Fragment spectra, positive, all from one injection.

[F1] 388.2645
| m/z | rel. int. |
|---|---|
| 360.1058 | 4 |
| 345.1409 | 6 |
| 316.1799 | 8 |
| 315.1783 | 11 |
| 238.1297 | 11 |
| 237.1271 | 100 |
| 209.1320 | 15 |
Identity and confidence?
Tentative composition C27H34NO+. A better scan would help confirm this. Elutes at 5.9 min.
Peak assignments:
- 237.1271: C17H17O+
- 209.1320: C16H17+

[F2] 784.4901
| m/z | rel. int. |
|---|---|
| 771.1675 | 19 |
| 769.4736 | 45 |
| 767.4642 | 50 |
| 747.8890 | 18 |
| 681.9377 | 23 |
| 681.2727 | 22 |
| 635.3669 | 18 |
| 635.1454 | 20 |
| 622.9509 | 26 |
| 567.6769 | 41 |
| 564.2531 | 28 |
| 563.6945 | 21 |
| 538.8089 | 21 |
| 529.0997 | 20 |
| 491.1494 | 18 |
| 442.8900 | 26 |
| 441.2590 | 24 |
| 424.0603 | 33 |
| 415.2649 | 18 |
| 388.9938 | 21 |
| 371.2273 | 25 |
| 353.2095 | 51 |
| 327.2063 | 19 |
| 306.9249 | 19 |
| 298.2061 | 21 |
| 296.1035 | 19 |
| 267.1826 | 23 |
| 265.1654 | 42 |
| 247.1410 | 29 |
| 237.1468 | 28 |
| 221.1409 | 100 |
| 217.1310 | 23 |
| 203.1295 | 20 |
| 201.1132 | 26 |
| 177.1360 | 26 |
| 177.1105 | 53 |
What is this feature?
Tentative composition C34H74NO18+. Elutes at 3.7 min.

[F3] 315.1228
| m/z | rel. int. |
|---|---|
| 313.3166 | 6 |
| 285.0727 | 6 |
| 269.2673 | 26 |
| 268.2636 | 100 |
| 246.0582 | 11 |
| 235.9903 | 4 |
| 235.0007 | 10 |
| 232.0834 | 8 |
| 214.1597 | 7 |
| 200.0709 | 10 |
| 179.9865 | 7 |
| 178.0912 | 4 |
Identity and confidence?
Tentative composition C18H19O5+. A better scan would help confirm this. Much of the strong signal is not assigned to this ion. Elutes at 6.0 min.

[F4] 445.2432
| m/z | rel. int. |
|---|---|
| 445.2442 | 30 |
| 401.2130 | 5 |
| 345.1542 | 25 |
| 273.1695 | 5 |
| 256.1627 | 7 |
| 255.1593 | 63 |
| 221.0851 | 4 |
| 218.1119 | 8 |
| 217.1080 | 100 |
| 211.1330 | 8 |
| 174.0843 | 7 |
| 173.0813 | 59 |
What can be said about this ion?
Composition C22H37O9+; not identified further. Another ion of the same compound would help confirm this. Elutes at 5.8 min.
Peak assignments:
- 445.2442: C22H37O9+ precursor
- 345.1542: C16H25O8+
- 273.1695: C14H25O5+
- 255.1593: C14H23O4+
- 211.1330: C12H19O3+
- 173.0813: C8H13O4+

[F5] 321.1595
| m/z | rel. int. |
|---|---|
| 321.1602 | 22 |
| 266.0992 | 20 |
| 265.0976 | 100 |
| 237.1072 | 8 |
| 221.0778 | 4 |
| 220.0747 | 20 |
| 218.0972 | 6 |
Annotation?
Tentative composition C20H21N2O2+. Elutes at 5.1 min.
Peak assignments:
- 321.1602: C20H21N2O2+ precursor
- 265.0976: C16H13N2O2+ loss of C4H8
- 220.0747: C15H10NO+
- 218.0972: C16H12N+

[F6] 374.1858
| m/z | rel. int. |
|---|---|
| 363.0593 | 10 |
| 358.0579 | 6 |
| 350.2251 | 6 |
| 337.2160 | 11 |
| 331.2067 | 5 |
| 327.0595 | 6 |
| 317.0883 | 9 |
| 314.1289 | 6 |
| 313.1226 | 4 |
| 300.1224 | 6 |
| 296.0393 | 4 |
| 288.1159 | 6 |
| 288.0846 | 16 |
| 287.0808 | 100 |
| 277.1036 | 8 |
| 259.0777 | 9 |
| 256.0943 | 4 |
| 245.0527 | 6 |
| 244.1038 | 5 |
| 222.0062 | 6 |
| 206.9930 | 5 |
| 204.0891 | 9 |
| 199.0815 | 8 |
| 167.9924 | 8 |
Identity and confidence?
Tentative composition C23H24N3O2+. Elutes at 6.0 min.
Peak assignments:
- 314.1289: C20H16N3O+ loss of C3H8O
- 313.1226: C22H17O2+ loss of CH7N3
- 287.0808: C18H11N2O2+ loss of C5H13N

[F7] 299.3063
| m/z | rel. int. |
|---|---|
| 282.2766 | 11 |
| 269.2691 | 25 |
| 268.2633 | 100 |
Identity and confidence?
Likely formula C18H38N2O ([M+H]+, ion C18H39N2O+). A better scan would help confirm this. Elutes at 5.9 min.
Peak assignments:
- 268.2633: C17H34NO+ loss of CH5N

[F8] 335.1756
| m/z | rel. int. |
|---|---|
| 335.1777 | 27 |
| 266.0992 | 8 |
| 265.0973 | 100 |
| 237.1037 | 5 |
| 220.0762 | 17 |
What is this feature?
Tentative composition C21H23N2O2+. Elutes at 5.6 min.
Peak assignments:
- 335.1777: C21H23N2O2+ precursor
- 265.0973: C16H13N2O2+ loss of C5H10
- 220.0762: C15H10NO+

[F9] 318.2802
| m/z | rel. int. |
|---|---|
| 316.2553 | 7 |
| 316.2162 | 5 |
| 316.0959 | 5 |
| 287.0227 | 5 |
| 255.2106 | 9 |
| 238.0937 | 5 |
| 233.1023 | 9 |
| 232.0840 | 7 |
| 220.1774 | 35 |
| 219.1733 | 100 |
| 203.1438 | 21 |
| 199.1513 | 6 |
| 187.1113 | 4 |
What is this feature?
Tentative composition C21H36NO+. A better scan would help confirm this. Elutes at 5.4 min.
Peak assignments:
- 255.2106: C19H27+ loss of C2H9NO
- 219.1733: C15H23O+ loss of C6H13N
- 203.1438: C14H19O+

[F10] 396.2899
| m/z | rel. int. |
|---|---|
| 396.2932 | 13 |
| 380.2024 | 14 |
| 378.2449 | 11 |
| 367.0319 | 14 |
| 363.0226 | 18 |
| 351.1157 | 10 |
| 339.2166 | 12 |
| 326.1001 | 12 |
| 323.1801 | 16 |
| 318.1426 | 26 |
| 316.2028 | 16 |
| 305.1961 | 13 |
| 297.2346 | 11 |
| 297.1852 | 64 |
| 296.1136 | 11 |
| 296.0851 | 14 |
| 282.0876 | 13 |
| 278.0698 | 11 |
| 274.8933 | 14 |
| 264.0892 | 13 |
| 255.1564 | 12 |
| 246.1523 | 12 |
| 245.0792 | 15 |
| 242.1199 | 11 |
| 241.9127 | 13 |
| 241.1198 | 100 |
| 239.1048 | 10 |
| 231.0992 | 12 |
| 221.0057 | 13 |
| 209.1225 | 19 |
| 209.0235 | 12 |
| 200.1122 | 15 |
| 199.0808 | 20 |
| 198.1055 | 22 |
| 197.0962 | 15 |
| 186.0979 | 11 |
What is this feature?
Composition C26H38NO2+; not identified further. A better scan would help confirm this. Much of the strong signal is not assigned to this ion. Elutes at 5.5 min.

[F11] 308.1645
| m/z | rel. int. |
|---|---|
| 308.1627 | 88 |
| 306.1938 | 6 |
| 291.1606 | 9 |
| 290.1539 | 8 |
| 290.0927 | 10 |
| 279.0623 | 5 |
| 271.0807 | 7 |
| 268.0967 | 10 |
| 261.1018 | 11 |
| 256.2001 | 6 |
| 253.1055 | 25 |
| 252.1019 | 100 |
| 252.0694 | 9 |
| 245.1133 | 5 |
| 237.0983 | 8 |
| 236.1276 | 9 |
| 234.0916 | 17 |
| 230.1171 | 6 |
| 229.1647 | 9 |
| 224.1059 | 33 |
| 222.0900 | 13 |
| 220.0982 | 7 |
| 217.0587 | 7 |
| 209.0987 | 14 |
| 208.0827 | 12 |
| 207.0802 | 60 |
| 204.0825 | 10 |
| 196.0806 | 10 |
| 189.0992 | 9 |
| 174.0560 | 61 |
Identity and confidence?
Tentative composition C20H22NO2+. Elutes at 5.2 min.
Peak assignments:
- 308.1627: C20H22NO2+ precursor
- 290.1539: C20H20NO+ loss of H2O
- 252.1019: C16H14NO2+ loss of C4H8
- 234.0916: C16H12NO+ loss of C4H10O
- 230.1171: C14H16NO2+ loss of C6H6
- 224.1059: C15H14NO+ loss of C5H8O
- 207.0802: C15H11O+

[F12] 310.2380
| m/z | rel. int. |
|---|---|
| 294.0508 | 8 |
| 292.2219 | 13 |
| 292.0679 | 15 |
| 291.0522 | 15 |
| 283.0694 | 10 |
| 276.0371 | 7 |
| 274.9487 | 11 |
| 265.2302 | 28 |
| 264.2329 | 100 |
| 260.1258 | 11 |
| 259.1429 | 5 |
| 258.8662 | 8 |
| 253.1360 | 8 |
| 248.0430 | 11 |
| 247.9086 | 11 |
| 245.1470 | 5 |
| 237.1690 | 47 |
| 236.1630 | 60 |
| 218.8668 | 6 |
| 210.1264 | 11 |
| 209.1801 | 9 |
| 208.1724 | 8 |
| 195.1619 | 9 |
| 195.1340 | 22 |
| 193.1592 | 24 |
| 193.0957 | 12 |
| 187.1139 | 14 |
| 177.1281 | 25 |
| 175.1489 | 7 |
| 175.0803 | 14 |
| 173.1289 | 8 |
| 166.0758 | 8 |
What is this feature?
Likely formula C18H31NO3 ([M+H]+, ion C18H32NO3+). Elutes at 5.7 min.

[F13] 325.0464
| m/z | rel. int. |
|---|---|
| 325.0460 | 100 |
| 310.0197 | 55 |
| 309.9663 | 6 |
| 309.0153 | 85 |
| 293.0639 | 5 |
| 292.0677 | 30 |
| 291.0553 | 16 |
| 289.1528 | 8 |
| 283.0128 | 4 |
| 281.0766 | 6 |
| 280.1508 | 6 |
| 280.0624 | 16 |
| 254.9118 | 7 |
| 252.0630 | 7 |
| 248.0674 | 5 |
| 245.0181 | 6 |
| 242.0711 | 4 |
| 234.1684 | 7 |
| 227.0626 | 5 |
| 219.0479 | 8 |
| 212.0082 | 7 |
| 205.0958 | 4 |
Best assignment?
Tentative composition C17H13N2OS2+. Elutes at 5.5 min.

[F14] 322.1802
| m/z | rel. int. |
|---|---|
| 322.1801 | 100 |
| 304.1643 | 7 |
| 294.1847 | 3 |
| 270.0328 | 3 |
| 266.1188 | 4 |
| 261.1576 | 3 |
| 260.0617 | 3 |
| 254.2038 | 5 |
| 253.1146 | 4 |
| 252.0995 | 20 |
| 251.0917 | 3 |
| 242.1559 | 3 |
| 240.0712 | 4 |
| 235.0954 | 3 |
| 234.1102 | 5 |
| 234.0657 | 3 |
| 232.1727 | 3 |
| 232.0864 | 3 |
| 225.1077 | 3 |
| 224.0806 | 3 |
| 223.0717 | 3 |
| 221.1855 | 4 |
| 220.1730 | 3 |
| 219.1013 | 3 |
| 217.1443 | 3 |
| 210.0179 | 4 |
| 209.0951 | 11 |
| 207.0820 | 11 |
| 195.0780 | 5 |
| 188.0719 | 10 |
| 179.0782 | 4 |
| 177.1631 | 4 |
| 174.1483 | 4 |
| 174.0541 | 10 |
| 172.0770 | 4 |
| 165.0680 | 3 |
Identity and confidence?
Tentative composition C21H24NO2+. A better scan would help confirm this. Elutes at 5.7 min.

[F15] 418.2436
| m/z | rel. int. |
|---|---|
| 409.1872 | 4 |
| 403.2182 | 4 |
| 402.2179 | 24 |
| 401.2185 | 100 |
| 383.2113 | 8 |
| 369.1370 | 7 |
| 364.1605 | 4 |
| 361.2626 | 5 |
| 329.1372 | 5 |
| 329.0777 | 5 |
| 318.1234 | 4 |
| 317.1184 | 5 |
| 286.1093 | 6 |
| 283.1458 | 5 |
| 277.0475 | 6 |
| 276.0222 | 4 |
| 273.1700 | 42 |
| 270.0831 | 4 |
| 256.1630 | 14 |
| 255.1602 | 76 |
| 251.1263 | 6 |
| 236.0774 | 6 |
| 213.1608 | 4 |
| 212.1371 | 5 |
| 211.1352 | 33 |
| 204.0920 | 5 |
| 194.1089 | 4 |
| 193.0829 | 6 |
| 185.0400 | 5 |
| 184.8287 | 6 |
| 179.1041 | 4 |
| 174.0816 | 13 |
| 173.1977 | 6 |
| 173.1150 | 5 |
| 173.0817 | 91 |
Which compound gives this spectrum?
Tentative composition C20H36NO8+. A better scan would help confirm this. Elutes at 5.9 min.
Peak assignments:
- 401.2185: C20H33O8+ loss of NH3
- 273.1700: C14H25O5+
- 236.0774: C8H14NO7+
- 211.1352: C15H17N+•
- 173.0817: C8H13O4+

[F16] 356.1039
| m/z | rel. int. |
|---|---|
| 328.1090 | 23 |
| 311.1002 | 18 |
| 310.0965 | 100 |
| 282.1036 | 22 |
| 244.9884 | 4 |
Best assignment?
[M+H]+ of C21H13N3O3; best candidate, uncertain: Pityriacitrin B, O=C(O)c1cc2c([nH]c3ccccc32)c(C(=O)c2c[nH]c3ccccc23)n1. A better scan would help confirm this. Elutes at 5.8 min.
Peak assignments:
- 328.1090: C20H14N3O2+ loss of CO
- 310.0965: C20H12N3O+ loss of CH2O2
Ranked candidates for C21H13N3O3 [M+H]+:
- 57% Pityriacitrin B, O=C(O)c1cc2c([nH]c3ccccc32)c(C(=O)c2c[nH]c3ccccc23)n1
- 43% none of these

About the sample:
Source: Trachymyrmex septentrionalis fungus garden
Instrument: maXis
This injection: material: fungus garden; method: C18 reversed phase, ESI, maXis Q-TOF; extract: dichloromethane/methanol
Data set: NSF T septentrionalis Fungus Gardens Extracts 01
